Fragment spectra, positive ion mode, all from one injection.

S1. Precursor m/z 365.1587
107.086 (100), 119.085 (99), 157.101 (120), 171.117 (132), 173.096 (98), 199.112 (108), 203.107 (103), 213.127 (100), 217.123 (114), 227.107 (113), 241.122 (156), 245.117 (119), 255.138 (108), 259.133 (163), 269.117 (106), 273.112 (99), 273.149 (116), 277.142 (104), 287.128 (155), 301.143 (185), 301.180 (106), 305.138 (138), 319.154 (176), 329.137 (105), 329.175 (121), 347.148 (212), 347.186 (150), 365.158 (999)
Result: Likely formula C19H24O7 ([M+H]+, ion C19H25O7+). Eluted at 4.5 min.
Peaks: 107.086: C8H11+ | 119.085: C9H11+ | 157.101: C12H13+ | 171.117: C13H15+ | 173.096: C12H13O+ | 199.112: C14H15O+ | 203.107: C13H15O2+ | 213.127: C15H17O+ | 217.123: C14H17O2+ | 227.107: C15H15O2+ | 241.122: C16H17O2+ | 245.117: C15H17O3+ | 255.138: C17H19O2+ | 259.133: C16H19O3+ | 269.117: C17H17O3+ loss of C2H8O4 | 273.112: C16H17O4+ loss of C3H8O3 | 273.149: C17H21O3+ loss of C2H4O4 | 277.142: C16H21O4+ loss of C3H4O3 | 287.128: C17H19O4+ loss of C2H6O3 | 301.143: C18H21O4+ loss of CH2O2 + H2O | 305.138: C17H21O5+ loss of C2H4O2 | 319.154: C18H23O5+ loss of CH2O2 | 329.137: C19H21O5+ loss of 2 H2O | 347.148: C19H23O6+ loss of H2O | 365.158: C19H25O7+ precursor

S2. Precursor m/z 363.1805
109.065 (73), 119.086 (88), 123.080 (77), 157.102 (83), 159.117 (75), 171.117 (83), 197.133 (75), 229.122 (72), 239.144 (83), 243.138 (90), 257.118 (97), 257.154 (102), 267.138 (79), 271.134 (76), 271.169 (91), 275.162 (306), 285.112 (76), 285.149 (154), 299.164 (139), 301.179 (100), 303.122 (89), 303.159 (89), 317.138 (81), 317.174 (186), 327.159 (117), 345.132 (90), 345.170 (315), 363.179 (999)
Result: Likely formula C20H26O6 ([M+H]+, ion C20H27O6+). Eluted at 4.5 min.
Peaks: 109.065: C7H9O+ | 119.086: C9H11+ | 157.102: C12H13+ | 159.117: C12H15+ | 171.117: C13H15+ | 197.133: C15H17+ | 229.122: C15H17O2+ | 239.144: C17H19O+ | 243.138: C16H19O2+ | 257.118: C16H17O3+ | 257.154: C17H21O2+ | 267.138: C18H19O2+ loss of C2H8O4 | 271.134: C17H19O3+ loss of C3H8O3 | 271.169: C18H23O2+ loss of C2H4O4 | 285.112: C17H17O4+ loss of C3H10O2 | 285.149: C18H21O3+ loss of C2H6O3 | 299.164: C19H23O3+ loss of CH2O2 + H2O | 301.179: C19H25O3+ loss of CH2O3 | 303.122: C17H19O5+ loss of C3H8O | 303.159: C18H23O4+ loss of C2H4O2 | 317.138: C18H21O5+ loss of C2H6O | 317.174: C19H25O4+ loss of CH2O2 | 327.159: C20H23O4+ loss of 2 H2O | 345.170: C20H25O5+ loss of H2O | 363.179: C20H27O6+ precursor

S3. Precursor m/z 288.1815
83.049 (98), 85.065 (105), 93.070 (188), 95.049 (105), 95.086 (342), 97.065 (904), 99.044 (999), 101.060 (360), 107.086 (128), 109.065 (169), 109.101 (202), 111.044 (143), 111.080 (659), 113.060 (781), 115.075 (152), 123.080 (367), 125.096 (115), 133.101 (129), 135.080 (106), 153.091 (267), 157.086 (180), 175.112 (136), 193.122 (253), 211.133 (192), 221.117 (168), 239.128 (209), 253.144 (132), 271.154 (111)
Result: Likely formula C14H22O5 ([M+NH4]+, ion C14H26NO5+). Eluted at 4.5 min.
Peaks: 83.049: C5H7O+ | 85.065: C5H9O+ | 93.070: C7H9+ | 95.049: C6H7O+ | 95.086: C7H11+ | 97.065: C6H9O+ | 99.044: C5H7O2+ | 101.060: C5H9O2+ | 107.086: C8H11+ | 109.065: C7H9O+ | 109.101: C8H13+ | 111.044: C6H7O2+ | 111.080: C7H11O+ | 113.060: C6H9O2+ | 115.075: C6H11O2+ | 125.096: C8H13O+ | 133.101: C10H13+ | 135.080: C9H11O+ | 153.091: C9H13O2+ | 157.086: C8H13O3+ | 175.112: C12H15O+ | 193.122: C12H17O2+ loss of C2H9NO3 | 211.133: C12H19O3+ loss of C2H7NO2 | 221.117: C13H17O3+ loss of CH9NO2 | 239.128: C13H19O4+ loss of CH7NO | 253.144: C14H21O4+ loss of H2O + NH3 | 271.154: C14H23O5+ loss of NH3

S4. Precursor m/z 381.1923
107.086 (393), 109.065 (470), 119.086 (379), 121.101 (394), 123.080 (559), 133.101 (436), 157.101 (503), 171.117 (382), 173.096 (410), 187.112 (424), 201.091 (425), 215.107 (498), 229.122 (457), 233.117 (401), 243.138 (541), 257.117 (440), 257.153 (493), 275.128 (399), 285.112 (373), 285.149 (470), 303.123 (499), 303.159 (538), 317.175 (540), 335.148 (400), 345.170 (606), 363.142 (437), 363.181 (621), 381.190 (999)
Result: Ion formula probably C20H29O7+. This scan alone may not settle the call. Eluted at 4.6 min.
Peaks: 107.086: C8H11+ | 109.065: C7H9O+ | 119.086: C9H11+ | 133.101: C10H13+ | 157.101: C12H13+ | 171.117: C13H15+ | 173.096: C12H13O+ | 187.112: C13H15O+ | 201.091: C13H13O2+ | 215.107: C14H15O2+ | 229.122: C15H17O2+ | 233.117: C14H17O3+ | 243.138: C16H19O2+ | 257.153: C17H21O2+ | 275.128: C16H19O4+ | 285.112: C17H17O4+ loss of C3H12O3 | 285.149: C18H21O3+ loss of C2H8O4 | 303.123: C17H19O5+ loss of C3H10O2 | 303.159: C18H23O4+ loss of C2H6O3 | 317.175: C19H25O4+ loss of CH2O2 + H2O | 335.148: C18H23O6+ loss of C2H6O | 345.170: C20H25O5+ loss of 2 H2O | 363.181: C20H27O6+ loss of H2O | 381.190: C20H29O7+ precursor

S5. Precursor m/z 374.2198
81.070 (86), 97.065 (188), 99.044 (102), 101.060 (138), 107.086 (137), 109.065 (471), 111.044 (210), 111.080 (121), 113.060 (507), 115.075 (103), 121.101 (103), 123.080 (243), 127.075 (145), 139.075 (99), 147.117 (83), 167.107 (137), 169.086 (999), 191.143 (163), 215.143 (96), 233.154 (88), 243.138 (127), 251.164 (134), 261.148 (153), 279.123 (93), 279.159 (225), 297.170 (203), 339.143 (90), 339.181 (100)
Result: Low-mass fragments fit 147.117 C11H15+, 127.075 C7H11O2+, 115.075 C6H11O2+, 113.060 C6H9O2+, 111.080 C7H11O+, 111.044 C6H7O2+, 109.065 C7H9O+, 107.086 C8H11+, 101.060 C5H9O2+, 99.044 C5H7O2+, 97.065 C6H9O+, 81.070 C6H9+. No formula scored well. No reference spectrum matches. Eluted at 4.6 min.

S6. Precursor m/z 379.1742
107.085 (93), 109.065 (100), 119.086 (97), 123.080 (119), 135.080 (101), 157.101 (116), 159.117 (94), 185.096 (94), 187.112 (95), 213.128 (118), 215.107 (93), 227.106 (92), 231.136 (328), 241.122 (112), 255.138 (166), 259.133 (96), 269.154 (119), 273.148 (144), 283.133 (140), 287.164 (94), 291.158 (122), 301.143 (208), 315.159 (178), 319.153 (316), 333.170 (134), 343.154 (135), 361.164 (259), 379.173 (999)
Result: Likely formula C20H26O7 ([M+H]+, ion C20H27O7+). Eluted at 4.6 min.
Peaks: 107.085: C8H11+ | 109.065: C7H9O+ | 119.086: C9H11+ | 135.080: C9H11O+ | 157.101: C12H13+ | 159.117: C12H15+ | 185.096: C13H13O+ | 187.112: C13H15O+ | 213.128: C15H17O+ | 215.107: C14H15O2+ | 227.106: C15H15O2+ | 241.122: C16H17O2+ | 255.138: C17H19O2+ | 259.133: C16H19O3+ | 269.154: C18H21O2+ | 273.148: C17H21O3+ | 283.133: C18H19O3+ loss of C2H8O4 | 287.164: C18H23O3+ loss of C2H4O4 | 301.143: C18H21O4+ loss of C2H6O3 | 315.159: C19H23O4+ loss of CH2O2 + H2O | 319.153: C18H23O5+ loss of C2H4O2 | 333.170: C19H25O5+ loss of CH2O2 | 343.154: C20H23O5+ loss of 2 H2O | 361.164: C20H25O6+ loss of H2O | 379.173: C20H27O7+ precursor

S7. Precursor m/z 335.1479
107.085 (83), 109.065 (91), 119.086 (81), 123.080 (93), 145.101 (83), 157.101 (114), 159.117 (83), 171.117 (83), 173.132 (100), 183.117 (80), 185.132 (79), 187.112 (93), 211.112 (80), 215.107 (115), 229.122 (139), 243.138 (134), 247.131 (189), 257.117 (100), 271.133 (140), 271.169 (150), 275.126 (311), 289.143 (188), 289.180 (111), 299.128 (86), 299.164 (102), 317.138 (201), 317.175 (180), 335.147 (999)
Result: Losses from the precursor: H2O to 317.138, CH2O2 to 289.143, C2H4O2 to 275.126, CH2O2 + H2O to 271.133. Low-mass fragments fit 173.132 C13H17+, 171.117 C13H15+, 159.117 C12H15+, 157.101 C12H13+, 145.101 C11H13+, 119.086 C9H11+, 109.065 C7H9O+, 107.085 C8H11+. Formula candidates: C13H24ClN4O4+ 0.08. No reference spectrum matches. Eluted at 4.6 min.

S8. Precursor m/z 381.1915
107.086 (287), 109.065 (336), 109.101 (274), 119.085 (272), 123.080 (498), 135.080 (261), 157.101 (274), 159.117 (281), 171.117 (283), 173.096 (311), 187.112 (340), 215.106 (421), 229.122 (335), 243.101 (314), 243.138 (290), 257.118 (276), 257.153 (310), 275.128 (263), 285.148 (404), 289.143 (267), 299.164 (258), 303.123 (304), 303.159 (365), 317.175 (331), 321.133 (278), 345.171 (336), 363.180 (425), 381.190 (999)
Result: Ion formula probably C20H29O7+. Eluted at 4.6 min.
Peaks: 107.086: C8H11+ | 109.065: C7H9O+ | 109.101: C8H13+ | 119.085: C9H11+ | 135.080: C9H11O+ | 157.101: C12H13+ | 159.117: C12H15+ | 171.117: C13H15+ | 173.096: C12H13O+ | 187.112: C13H15O+ | 215.106: C14H15O2+ | 229.122: C15H17O2+ | 243.138: C16H19O2+ | 257.153: C17H21O2+ | 275.128: C16H19O4+ | 285.148: C18H21O3+ loss of C2H8O4 | 289.143: C17H21O4+ loss of C3H8O3 | 299.164: C19H23O3+ loss of CH6O4 | 303.123: C17H19O5+ loss of C3H10O2 | 303.159: C18H23O4+ loss of C2H6O3 | 317.175: C19H25O4+ loss of CH2O2 + H2O | 321.133: C17H21O6+ loss of C3H8O | 345.171: C20H25O5+ loss of 2 H2O | 363.180: C20H27O6+ loss of H2O | 381.190: C20H29O7+ precursor

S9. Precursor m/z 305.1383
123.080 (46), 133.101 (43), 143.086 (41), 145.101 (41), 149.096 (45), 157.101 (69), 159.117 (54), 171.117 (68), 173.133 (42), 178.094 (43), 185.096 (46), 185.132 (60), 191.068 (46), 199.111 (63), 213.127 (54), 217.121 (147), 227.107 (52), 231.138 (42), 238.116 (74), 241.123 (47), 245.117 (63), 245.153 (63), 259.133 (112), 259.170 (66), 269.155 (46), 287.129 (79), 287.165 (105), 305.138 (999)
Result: The ion is C17H21O5+. Eluted at 4.6 min.
Peaks: 133.101: C10H13+ | 143.086: C11H11+ | 145.101: C11H13+ | 149.096: C10H13O+ | 157.101: C12H13+ | 159.117: C12H15+ | 171.117: C13H15+ | 173.133: C13H17+ | 185.096: C13H13O+ | 185.132: C14H17+ | 199.111: C14H15O+ | 213.127: C15H17O+ loss of C2H4O4 | 227.107: C15H15O2+ loss of C2H6O3 | 231.138: C15H19O2+ loss of C2H2O3 | 241.123: C16H17O2+ loss of CH2O2 + H2O | 245.117: C15H17O3+ loss of C2H4O2 | 259.133: C16H19O3+ loss of CH2O2 | 305.138: C17H21O5+ precursor

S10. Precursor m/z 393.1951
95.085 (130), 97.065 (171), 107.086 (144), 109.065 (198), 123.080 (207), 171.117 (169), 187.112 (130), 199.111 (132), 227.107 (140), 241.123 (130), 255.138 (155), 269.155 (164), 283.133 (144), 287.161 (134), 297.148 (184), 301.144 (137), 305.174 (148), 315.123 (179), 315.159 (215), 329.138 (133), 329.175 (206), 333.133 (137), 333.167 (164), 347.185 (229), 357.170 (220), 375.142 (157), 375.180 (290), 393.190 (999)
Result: Reads as calcium adduct ion (CaC15H35N3O4S+). Eluted at 4.6 min.

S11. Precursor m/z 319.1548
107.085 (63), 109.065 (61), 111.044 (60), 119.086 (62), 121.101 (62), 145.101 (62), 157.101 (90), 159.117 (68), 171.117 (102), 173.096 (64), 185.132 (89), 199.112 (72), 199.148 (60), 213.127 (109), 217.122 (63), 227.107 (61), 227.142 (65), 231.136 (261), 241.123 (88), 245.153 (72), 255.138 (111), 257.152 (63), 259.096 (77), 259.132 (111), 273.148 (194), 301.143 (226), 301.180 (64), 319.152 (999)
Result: The ion is C18H23O5+. Eluted at 4.6 min.
Peaks: 107.085: C8H11+ | 109.065: C7H9O+ | 111.044: C6H7O2+ | 119.086: C9H11+ | 145.101: C11H13+ | 157.101: C12H13+ | 159.117: C12H15+ | 171.117: C13H15+ | 173.096: C12H13O+ | 185.132: C14H17+ | 199.112: C14H15O+ | 199.148: C15H19+ | 213.127: C15H17O+ | 217.122: C14H17O2+ | 227.107: C15H15O2+ loss of C3H8O3 | 227.142: C16H19O+ loss of C2H4O4 | 241.123: C16H17O2+ loss of C2H6O3 | 245.153: C16H21O2+ loss of C2H2O3 | 255.138: C17H19O2+ loss of CH2O2 + H2O | 259.096: C15H15O4+ loss of C3H8O | 259.132: C16H19O3+ loss of C2H4O2 | 273.148: C17H21O3+ loss of CH2O2 | 301.143: C18H21O4+ loss of H2O | 319.152: C18H23O5+ precursor

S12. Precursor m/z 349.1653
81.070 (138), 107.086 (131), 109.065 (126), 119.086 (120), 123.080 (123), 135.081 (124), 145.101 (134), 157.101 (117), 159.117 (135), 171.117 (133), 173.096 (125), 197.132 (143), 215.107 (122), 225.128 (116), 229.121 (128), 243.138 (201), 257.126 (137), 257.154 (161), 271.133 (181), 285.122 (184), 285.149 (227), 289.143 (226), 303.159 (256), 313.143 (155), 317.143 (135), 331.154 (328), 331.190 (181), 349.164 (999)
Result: The ion is C19H25O6+. This scan alone may not settle the call. Eluted at 4.6 min.
Peaks: 81.070: C6H9+ | 107.086: C8H11+ | 109.065: C7H9O+ | 119.086: C9H11+ | 135.081: C9H11O+ | 145.101: C11H13+ | 157.101: C12H13+ | 159.117: C12H15+ | 171.117: C13H15+ | 173.096: C12H13O+ | 197.132: C15H17+ | 215.107: C14H15O2+ | 225.128: C16H17O+ | 229.121: C15H17O2+ | 243.138: C16H19O2+ | 257.154: C17H21O2+ loss of C2H4O4 | 271.133: C17H19O3+ loss of C2H6O3 | 285.149: C18H21O3+ loss of CH2O2 + H2O | 289.143: C17H21O4+ loss of C2H4O2 | 303.159: C18H23O4+ loss of CH2O2 | 313.143: C19H21O4+ loss of 2 H2O | 331.154: C19H23O5+ loss of H2O | 349.164: C19H25O6+ precursor

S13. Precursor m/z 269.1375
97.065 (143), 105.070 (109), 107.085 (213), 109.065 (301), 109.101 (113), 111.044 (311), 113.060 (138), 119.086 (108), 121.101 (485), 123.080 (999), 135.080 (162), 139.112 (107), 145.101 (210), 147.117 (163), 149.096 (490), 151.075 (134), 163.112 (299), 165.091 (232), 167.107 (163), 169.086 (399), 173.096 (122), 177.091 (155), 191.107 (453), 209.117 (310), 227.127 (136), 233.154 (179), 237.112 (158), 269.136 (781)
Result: Losses from the precursor: CH4O to 237.112, C2H2O to 227.127, C2H4O2 to 209.117, C6H10O5 to 107.085. Formula candidates: C14H21O5+ 0.88. Assuming C14H21O5+: assigned ions: 237.112 C13H17O4+, 227.127 C12H19O4+, 209.117 C12H17O3+, 191.107 C12H15O2+, 177.091 C11H13O2+, 173.096 C12H13O+, 169.086 C9H13O3+, 167.107 C10H15O2+, 165.091 C10H13O2+, 163.112 C11H15O+, 151.075 C9H11O2+, 149.096 C10H13O+, 147.117 C11H15+, 145.101 C11H13+, 139.112 C9H15O+, 135.080 C9H11O+, 119.086 C9H11+, 113.060 C6H9O2+, 111.044 C6H7O2+, 109.101 C8H13+, 109.065 C7H9O+, 107.085 C8H11+, 105.070 C8H9+, 97.065 C6H9O+. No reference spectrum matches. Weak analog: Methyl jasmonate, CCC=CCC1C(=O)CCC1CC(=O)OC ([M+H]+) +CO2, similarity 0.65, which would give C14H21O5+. Eluted at 4.6 min.

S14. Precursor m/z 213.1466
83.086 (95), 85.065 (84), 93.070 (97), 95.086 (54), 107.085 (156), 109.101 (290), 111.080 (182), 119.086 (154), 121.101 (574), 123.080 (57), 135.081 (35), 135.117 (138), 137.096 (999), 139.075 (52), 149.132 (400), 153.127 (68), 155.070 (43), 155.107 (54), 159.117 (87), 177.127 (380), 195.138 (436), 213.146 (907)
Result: Low-mass fragments fit 155.107 C9H15O2+, 153.127 C10H17O+, 149.132 C11H17+, 137.096 C9H13O+, 135.117 C10H15+, 111.080 C7H11O+, 109.101 C8H13+, 107.085 C8H11+, 95.086 C7H11+, 93.070 C7H9+. No formula scored well. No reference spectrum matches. Eluted at 4.6 min.

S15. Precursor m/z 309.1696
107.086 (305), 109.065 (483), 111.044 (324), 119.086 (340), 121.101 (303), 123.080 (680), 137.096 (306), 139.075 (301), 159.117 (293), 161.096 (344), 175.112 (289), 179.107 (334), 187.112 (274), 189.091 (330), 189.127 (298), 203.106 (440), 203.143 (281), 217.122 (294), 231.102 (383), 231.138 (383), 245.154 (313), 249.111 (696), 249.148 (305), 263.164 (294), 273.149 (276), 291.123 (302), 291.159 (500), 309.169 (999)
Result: The ion is C17H25O5+. Eluted at 4.7 min.
Peaks: 107.086: C8H11+ | 109.065: C7H9O+ | 111.044: C6H7O2+ | 119.086: C9H11+ | 137.096: C9H13O+ | 139.075: C8H11O2+ | 159.117: C12H15+ | 161.096: C11H13O+ | 175.112: C12H15O+ | 179.107: C11H15O2+ | 187.112: C13H15O+ | 189.091: C12H13O2+ | 189.127: C13H17O+ | 203.106: C13H15O2+ | 203.143: C14H19O+ | 217.122: C14H17O2+ loss of C3H8O3 | 231.102: C14H15O3+ loss of C3H10O2 | 231.138: C15H19O2+ loss of C2H6O3 | 245.154: C16H21O2+ loss of CH2O2 + H2O | 249.148: C15H21O3+ loss of C2H4O2 | 263.164: C16H23O3+ loss of CH2O2 | 273.149: C17H21O3+ loss of 2 H2O | 291.159: C17H23O4+ loss of H2O | 309.169: C17H25O5+ precursor

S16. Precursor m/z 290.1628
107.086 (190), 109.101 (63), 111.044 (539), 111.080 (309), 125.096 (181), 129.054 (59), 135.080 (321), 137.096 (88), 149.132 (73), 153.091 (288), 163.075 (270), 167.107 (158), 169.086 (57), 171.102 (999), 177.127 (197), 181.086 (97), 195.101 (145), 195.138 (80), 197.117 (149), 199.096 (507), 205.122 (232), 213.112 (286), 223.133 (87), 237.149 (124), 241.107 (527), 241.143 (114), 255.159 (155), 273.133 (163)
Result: Low-mass fragments fit 149.132 C11H17+, 137.096 C9H13O+, 125.096 C8H13O+, 111.080 C7H11O+, 111.044 C6H7O2+, 109.101 C8H13+, 107.086 C8H11+. No formula scored well. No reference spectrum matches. Eluted at 4.7 min.

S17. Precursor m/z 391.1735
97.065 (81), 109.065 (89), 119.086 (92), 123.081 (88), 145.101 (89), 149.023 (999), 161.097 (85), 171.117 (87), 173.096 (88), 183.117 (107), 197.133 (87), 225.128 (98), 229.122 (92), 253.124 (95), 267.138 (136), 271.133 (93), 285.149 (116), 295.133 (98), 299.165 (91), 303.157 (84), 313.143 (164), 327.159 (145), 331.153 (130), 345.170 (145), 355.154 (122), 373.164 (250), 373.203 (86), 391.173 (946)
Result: Likely formula C21H26O7 ([M+H]+, ion C21H27O7+). Eluted at 4.7 min.
Peaks: 97.065: C6H9O+ | 109.065: C7H9O+ | 119.086: C9H11+ | 145.101: C11H13+ | 149.023: C8H5O3+ | 161.097: C11H13O+ | 171.117: C13H15+ | 173.096: C12H13O+ | 183.117: C14H15+ | 197.133: C15H17+ | 225.128: C16H17O+ | 229.122: C15H17O2+ | 267.138: C18H19O2+ | 271.133: C17H19O3+ | 285.149: C18H21O3+ | 295.133: C19H19O3+ loss of C2H8O4 | 299.165: C19H23O3+ loss of C2H4O4 | 313.143: C19H21O4+ loss of C2H6O3 | 327.159: C20H23O4+ loss of CH2O2 + H2O | 331.153: C19H23O5+ loss of C2H4O2 | 345.170: C20H25O5+ loss of CH2O2 | 355.154: C21H23O5+ loss of 2 H2O | 373.164: C21H25O6+ loss of H2O | 391.173: C21H27O7+ precursor

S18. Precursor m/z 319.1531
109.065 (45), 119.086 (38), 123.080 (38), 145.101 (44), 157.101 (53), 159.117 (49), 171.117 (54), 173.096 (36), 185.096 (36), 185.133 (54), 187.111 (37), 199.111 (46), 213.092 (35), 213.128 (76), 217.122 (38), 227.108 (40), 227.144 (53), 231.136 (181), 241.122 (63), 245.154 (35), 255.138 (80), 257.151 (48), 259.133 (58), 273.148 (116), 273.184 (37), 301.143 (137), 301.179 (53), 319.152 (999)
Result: Losses from the precursor: H2O to 301.143, CH2O2 to 273.148, C2H4O2 to 259.133, C6H10O5 to 157.101. Low-mass fragments fit 171.117 C13H15+, 159.117 C12H15+, 157.101 C12H13+, 145.101 C11H13+, 119.086 C9H11+, 109.065 C7H9O+. No formula scored well. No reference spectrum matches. Eluted at 4.7 min.

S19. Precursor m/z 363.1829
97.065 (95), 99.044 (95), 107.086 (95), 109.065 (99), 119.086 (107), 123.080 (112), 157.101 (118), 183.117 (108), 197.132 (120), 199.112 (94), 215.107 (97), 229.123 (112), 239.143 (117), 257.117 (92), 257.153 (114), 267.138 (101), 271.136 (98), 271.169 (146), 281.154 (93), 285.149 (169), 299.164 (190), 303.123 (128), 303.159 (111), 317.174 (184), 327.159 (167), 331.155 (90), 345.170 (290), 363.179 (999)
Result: Low-mass fragments fit 157.101 C12H13+, 119.086 C9H11+, 109.065 C7H9O+, 107.086 C8H11+, 99.044 C5H7O2+, 97.065 C6H9O+. No formula scored well. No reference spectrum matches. Eluted at 4.7 min.

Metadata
Source given for the study: environmental samples
Acquired on: Q Exactive
Method: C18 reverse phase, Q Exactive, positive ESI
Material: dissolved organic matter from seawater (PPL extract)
Extract: solid phase extraction (PPL), methanol
Study: Lab ETNP 2017 and 2018
